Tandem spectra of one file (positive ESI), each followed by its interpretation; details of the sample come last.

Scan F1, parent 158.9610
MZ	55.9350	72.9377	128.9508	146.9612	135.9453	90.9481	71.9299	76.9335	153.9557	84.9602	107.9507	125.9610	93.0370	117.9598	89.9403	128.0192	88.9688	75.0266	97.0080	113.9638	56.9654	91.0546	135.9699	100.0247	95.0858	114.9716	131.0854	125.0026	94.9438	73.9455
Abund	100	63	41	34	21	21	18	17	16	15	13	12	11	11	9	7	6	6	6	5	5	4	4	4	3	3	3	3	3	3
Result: Reads as inorganic or metal-containing ion. Retention 8.0 min.

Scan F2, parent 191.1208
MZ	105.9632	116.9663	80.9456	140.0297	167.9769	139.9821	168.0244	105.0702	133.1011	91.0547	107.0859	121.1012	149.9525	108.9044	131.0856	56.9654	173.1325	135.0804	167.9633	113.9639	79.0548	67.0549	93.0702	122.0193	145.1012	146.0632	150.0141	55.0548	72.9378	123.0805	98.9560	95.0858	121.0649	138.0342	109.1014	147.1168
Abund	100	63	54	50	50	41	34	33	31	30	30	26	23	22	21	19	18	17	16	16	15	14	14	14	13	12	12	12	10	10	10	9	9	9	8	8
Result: Ion formula probably C8H19N2OS+. This ion alone may not settle the call. Some main peaks are unassigned, so the spectrum may be mixed. Retention 8.0 min.

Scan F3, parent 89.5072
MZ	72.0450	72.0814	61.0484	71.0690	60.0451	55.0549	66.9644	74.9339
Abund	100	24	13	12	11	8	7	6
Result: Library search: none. Formula: undetermined. Retention 8.0 min.

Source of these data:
Organism: Arabidopsis thaliana
MS platform: Q Exactive
Study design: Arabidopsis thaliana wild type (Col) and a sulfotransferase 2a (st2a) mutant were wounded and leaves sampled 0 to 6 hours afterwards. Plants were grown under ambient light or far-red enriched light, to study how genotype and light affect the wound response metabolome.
Setting: ambient light
Extract: methanol-water (1:1)
Material: leaves
Time: 6 h after wounding
Treatment: wounding
Method: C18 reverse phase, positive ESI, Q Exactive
Genotype: sulfotransferase 2a mutant
Project: Athaliana WT mutant 0-6h positive mode
Accession: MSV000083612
